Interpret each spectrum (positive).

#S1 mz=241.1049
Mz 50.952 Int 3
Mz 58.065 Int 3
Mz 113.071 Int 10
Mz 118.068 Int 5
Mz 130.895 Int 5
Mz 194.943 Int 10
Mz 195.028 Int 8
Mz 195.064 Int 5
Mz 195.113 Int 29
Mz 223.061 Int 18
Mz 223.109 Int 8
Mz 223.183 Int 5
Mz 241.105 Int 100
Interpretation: Neutral losses: C2H6O to 195.064. By mass alone: 113.071 C5H9N2O+, 58.065 C3H8N+. Formula: undetermined. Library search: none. Retention 2.1 min.

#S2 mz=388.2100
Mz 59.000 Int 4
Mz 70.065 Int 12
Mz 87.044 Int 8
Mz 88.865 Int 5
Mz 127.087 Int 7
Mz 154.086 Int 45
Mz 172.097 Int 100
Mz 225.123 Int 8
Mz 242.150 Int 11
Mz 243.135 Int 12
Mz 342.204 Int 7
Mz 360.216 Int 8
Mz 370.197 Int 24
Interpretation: Likely formula C17H29N3O7 ([M+H]+, ion C17H30N3O7+). Retention 1.7 min.

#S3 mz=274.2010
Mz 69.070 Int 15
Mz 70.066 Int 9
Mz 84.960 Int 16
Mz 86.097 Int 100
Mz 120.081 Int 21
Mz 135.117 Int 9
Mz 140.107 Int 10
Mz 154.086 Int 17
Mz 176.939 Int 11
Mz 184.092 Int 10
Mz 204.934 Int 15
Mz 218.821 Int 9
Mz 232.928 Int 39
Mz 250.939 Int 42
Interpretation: Assigned ions: 140.107 C8H14NO+, 120.081 C8H10N+, 86.097 C5H12N+, 69.070 C5H9+. Composition C14H28NO4+; not identified further. Much of the strong signal is not assigned to this ion. Retention 2.0 min.

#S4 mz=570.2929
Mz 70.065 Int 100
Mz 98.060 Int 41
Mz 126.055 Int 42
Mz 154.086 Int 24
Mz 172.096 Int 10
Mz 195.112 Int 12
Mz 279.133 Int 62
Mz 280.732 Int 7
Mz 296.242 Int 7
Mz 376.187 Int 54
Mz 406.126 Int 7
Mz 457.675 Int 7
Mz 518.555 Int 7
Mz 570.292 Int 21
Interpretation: Fragment formulas: 376.187 C19H26N3O5+, 279.133 C14H19N2O4+, 154.086 C8H12NO2+, 126.055 C6H8NO2+, 98.060 C5H8NO+, 70.065 C4H8N+. Tentatively O=C(O)C(Cc1ccc(O)cc1)NC(=O)C1CCCN1C(=O)C1CCCN1C(=O)C1CCCN1C(=O)C1CCCN1 or a related isomer (C29H39N5O7, [M+H]+). Class: Polypeptides. Retention 2.3 min.
Chance of each structure for C29H39N5O7 [M+H]+: O=C(O)C(Cc1ccc(O)cc1)NC(=O)C1CCCN1C(=O)C1CCCN1C(=O)C1CCCN1C(=O)C1CCCN1: 0.70; not listed: 0.30

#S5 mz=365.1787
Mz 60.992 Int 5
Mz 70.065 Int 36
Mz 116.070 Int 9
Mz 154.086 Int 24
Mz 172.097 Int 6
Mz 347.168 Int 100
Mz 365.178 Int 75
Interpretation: Neutral losses: H2O to 347.168. By mass alone: 154.086 C8H12NO2+, 116.070 C5H10NO2+, 70.065 C4H8N+. Formula candidates: C15H26N4NaO5+ 0.25. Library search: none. Retention 2.0 min.

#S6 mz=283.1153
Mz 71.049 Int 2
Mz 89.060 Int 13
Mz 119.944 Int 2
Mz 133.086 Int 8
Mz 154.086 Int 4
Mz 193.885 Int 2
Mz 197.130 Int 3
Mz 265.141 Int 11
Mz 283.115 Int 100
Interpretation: By mass alone: 154.086 C8H12NO2+, 89.060 C4H9O2+, 71.049 C4H7O+. Formula: undetermined. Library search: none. Retention 2.4 min.

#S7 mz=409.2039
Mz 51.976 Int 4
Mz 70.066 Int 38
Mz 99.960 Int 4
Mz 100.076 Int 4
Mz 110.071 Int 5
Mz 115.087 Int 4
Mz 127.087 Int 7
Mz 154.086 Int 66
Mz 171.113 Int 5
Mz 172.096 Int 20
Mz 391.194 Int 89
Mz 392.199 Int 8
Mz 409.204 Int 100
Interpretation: Neutral losses: H2O to 391.194. By mass alone: 154.086 C8H12NO2+, 127.087 C6H11N2O+, 70.066 C4H8N+. Formula candidates: C23H26FN4O2+ 0.62; C14H29N6O8+ 0.38. The first would be C23H25FN4O2 as [M+H]+. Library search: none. Retention 2.3 min.

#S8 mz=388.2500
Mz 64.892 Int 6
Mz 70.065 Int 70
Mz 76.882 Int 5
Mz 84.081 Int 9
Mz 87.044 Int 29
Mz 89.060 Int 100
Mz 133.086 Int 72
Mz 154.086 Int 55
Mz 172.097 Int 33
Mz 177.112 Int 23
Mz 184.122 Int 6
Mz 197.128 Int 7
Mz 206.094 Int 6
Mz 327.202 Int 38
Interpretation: By mass alone: 89.060 C4H9O2+, 87.044 C4H7O2+, 70.065 C4H8N+. Formula candidates: C20H38NO4S+ 0.17. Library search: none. Retention 2.1 min.

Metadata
Species: Homo sapiens
Acquired on: Q Exactive
Preparation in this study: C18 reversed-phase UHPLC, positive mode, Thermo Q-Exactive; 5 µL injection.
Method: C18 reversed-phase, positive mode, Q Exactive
Time: 10:00
Study: SEED - - part 1 Jan 2018
